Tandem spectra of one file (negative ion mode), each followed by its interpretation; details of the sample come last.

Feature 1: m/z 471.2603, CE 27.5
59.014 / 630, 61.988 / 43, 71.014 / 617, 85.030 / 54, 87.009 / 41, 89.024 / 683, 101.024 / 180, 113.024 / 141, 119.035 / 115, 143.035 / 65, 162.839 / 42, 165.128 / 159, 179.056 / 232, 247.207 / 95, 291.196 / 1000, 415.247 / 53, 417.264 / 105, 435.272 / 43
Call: The ion is C24H39O9-. Confidence 0.99.
Annotated peaks: 247.207 = C17H27O- | 179.056 = C6H11O6- | 165.128 = C11H17O- | 143.035 = C6H7O4- | 119.035 = C4H7O4- | 113.024 = C5H5O3- | 101.024 = C4H5O3- | 89.024 = C3H5O3- | 87.009 = C3H3O3- | 85.030 = C4H5O2- | 71.014 = C3H3O2- | 59.014 = C2H3O2-

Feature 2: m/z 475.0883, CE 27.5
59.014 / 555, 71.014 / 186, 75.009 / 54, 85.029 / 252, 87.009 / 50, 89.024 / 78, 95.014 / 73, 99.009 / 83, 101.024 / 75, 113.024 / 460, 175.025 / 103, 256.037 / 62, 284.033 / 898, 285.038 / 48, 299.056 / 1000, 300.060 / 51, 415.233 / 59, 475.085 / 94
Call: The ion is C22H19O12-. Confidence 1.00.
Annotated peaks: 475.085 = C22H19O12- precursor | 284.033 = C15H8O6-• | 175.025 = C6H7O6- | 113.024 = C5H5O3- | 101.024 = C4H5O3- | 99.009 = C4H3O3- | 95.014 = C5H3O2- | 89.024 = C3H5O3- | 87.009 = C3H3O3- | 85.029 = C4H5O2- | 75.009 = C2H3O3- | 71.014 = C3H3O2- | 59.014 = C2H3O2-

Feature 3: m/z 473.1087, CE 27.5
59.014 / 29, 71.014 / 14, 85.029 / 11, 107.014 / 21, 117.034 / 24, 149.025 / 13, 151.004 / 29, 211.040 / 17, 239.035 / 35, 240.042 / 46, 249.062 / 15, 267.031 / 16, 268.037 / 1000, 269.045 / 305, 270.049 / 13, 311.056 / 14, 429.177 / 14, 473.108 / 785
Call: The ion is C23H21O11-.

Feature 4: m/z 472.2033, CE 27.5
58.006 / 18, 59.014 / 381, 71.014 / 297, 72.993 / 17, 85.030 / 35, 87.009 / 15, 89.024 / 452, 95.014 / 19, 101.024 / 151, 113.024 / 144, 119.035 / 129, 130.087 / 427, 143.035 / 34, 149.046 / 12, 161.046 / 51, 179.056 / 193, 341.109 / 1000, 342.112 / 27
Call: Formula candidates: C22H36NO6P2- (score 0.19, explains 94%). Fragments with one fitting formula: 130.087 C6H12NO2-, 113.024 C5H5O3-, 101.024 C4H5O3-, 89.024 C3H5O3-, 71.014 C3H3O2-, 59.014 C2H3O2-. Possible markers: 89.024 (lactate).

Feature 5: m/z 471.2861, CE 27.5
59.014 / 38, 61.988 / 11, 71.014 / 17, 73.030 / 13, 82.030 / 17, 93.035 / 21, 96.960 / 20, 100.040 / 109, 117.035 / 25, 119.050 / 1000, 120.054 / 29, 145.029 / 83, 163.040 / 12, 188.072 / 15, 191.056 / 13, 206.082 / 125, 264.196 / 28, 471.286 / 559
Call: Fragments with one fitting formula: 119.050 C8H7O-, 100.040 C4H6NO2-.

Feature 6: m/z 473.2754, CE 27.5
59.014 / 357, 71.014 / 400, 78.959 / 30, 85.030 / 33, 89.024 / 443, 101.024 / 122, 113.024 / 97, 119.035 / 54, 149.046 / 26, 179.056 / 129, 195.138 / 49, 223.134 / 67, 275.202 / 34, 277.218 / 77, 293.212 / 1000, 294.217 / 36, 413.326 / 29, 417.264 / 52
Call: C24H41O9-; most likely C24H42O9 as [M-H]-. No structure assigned. Confidence 0.85.
Annotated peaks: 277.218 = C18H29O2- | 223.134 = C13H19O3- | 179.056 = C6H11O6- | 119.035 = C4H7O4- | 113.024 = C5H5O3- | 101.024 = C4H5O3- | 89.024 = C3H5O3- | 71.014 = C3H3O2- | 59.014 = C2H3O2-

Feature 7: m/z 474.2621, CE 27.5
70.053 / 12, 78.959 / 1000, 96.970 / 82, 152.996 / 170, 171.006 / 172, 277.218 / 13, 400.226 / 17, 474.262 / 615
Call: [M-H]- of C23H42NO7P; a weak lead is GP-NAE 18:3, CCC=CCC=CCC=CCCCCCCCC(=O)NCCOP(=O)(O)OCC(O)CO or something close to it. Confidence 0.58.
Annotated peaks: 474.262 = C23H41NO7P- precursor | 171.006 = C3H8O6P- | 152.996 = C3H6O5P- | 96.970 = H2O4P- | 78.959 = O3P-
Possible structures for C23H42NO7P [M-H]- (probability): GP-NAE 18:3, CCC=CCC=CCC=CCCCCCCCC(=O)NCCOP(=O)(O)OCC(O)CO (0.58) | CCC=CCC=CCC=CCCCCCCCC(=O)C(CN)OP(=O)(O)OCC(O)CO (0.06) | other (0.36)

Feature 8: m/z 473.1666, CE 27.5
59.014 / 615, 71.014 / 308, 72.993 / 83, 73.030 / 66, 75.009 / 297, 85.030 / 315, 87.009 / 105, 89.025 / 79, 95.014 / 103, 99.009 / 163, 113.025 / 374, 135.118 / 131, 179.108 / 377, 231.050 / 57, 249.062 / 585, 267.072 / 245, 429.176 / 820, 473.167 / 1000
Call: C21H29O12-; most likely C21H30O12 as [M-H]-. No structure assigned. Confidence 1.00.
Annotated peaks: 473.167 = C21H29O12- precursor | 249.062 = C9H13O8- | 179.108 = C11H15O2- | 135.118 = C10H15- | 113.025 = C5H5O3- | 99.009 = C4H3O3- | 95.014 = C5H3O2- | 89.025 = C3H5O3- | 87.009 = C3H3O3- | 85.030 = C4H5O2- | 75.009 = C2H3O3- | 73.030 = C3H5O2- | 72.993 = C2HO3- | 71.014 = C3H3O2- | 59.014 = C2H3O2-

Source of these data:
Organism listed for the study: Broussonetia papyrifera
MS platform: Q Exactive
Study: Reference metabolome of Broussonetia papyrifera, several tissues, redundant spectra removed
